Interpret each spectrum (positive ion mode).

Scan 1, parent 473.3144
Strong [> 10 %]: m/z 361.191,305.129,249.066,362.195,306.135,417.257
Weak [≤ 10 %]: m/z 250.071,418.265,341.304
Ion formula probably C29H46O3P+. This ion alone may not settle the call. tR 9.6 min.

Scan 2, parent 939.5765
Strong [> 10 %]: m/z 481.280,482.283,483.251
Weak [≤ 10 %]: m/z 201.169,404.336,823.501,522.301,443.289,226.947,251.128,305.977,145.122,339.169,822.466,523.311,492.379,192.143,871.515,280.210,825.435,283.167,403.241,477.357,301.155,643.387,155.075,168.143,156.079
Ion formula probably C56H86NaO6P2+. This ion alone may not settle the call. tR 9.7 min.
Peaks:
- 145.122 = C8H17O2+
- 823.501 = C50H74NaO4P2+

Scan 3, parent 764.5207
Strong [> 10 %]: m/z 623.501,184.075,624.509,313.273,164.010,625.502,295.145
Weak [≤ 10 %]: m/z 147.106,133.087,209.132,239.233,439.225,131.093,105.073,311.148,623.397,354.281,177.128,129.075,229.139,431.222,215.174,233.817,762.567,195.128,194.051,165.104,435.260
Ion formula probably C43H75NO8P+. This scan alone may not settle the call. tR 9.5 min.

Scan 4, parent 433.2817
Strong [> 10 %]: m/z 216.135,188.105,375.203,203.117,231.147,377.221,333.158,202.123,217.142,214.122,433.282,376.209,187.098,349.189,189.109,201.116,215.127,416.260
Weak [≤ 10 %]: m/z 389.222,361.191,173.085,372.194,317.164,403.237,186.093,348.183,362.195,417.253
Composition C28H37N2O2+; not identified further. This scan alone may not settle the call. tR 9.1 min.

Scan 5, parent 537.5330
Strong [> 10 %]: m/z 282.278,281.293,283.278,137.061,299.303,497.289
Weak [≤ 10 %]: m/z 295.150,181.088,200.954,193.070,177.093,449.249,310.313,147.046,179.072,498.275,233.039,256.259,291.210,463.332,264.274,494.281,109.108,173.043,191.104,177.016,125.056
Composition C34H69N2O2+; not identified further. This scan alone may not settle the call. tR 10.1 min.

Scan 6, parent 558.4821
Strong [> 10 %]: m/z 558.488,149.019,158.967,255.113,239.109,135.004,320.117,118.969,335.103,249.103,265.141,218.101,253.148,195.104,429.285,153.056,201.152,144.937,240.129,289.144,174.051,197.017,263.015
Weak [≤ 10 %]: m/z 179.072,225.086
Ion formula probably C34H65NNaO3+. This ion alone may not settle the call. tR 11.0 min.

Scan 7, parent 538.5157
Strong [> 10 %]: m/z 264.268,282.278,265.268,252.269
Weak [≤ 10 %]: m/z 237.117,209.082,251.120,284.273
Tentatively the lipid Cer 34:1;O2 (C34H67NO3, [M+H]+). This scan alone may not settle the call. tR 12.0 min.
Peaks:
- 252.269 = C17H34N+
- 264.268 = C18H34N+

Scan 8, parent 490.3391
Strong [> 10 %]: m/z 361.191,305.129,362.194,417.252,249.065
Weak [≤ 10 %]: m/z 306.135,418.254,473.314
Ion formula probably C29H49NO3P+. This scan alone may not settle the call. tR 9.6 min.

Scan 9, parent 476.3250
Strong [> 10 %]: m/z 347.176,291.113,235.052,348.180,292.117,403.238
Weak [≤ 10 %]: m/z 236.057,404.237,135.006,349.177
C30H42N3O2+; most likely C30H41N3O2 as [M+H]+. No structure assigned. This scan alone may not settle the call. tR 9.7 min.
Peaks:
- 291.113 = C18H15N2O2+
- 347.176 = C22H23N2O2+
- 403.238 = C26H31N2O2+ (C4H11N lost)
Structure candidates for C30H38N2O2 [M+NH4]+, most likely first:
- 12% Elacestrant, CCNCCc1ccc(CN(CC)c2cc(OC)ccc2C2CCc3cc(O)ccc3C2)cc1
- 88% not listed

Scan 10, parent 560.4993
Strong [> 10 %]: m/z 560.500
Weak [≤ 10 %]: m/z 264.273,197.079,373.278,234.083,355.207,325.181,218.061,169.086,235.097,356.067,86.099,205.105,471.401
Composition C34H67NNaO3+; not identified further. This ion alone may not settle the call. tR 11.9 min.

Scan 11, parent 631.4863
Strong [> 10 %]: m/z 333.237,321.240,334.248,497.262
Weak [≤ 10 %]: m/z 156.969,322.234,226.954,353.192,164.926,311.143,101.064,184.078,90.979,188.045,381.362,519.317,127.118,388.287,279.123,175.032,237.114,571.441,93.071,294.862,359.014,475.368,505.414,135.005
Ion formula probably C37H68NaO6+. tR 9.8 min.

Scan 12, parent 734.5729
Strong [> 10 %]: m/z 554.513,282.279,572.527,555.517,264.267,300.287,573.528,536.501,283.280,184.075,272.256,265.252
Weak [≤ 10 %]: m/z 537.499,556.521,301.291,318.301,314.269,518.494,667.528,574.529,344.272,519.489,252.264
Composition C40H80NO10+; not identified further. This scan alone may not settle the call. tR 9.8 min.

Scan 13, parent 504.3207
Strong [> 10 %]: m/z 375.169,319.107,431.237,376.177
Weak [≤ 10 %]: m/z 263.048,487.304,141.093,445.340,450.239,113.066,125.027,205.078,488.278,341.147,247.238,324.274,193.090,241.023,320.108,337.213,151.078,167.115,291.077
Ion formula probably C31H42N3O3+. This scan alone may not settle the call. tR 9.0 min.

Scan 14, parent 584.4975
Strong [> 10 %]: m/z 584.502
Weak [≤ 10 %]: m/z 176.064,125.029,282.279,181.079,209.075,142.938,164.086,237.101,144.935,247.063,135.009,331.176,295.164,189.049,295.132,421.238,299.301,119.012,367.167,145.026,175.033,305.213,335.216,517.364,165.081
Composition C36H67NNaO3+; not identified further. This ion alone may not settle the call. tR 11.1 min.

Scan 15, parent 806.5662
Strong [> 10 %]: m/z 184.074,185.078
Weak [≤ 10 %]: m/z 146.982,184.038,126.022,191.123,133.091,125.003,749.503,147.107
C46H81NO8P+; most likely C46H80NO8P as [M+H]+. No structure assigned. tR 9.6 min.
Peaks:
- 184.038 = C4H11NO5P+
- 184.074 = C5H15NO4P+

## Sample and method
Species: Mus musculus
Mass spectrometer: maXis 4G
Extract: methanol-water (7:3)
Treatment: taurocholic acid gavage
Material: ileum
Project: Bile acids gavage experiment
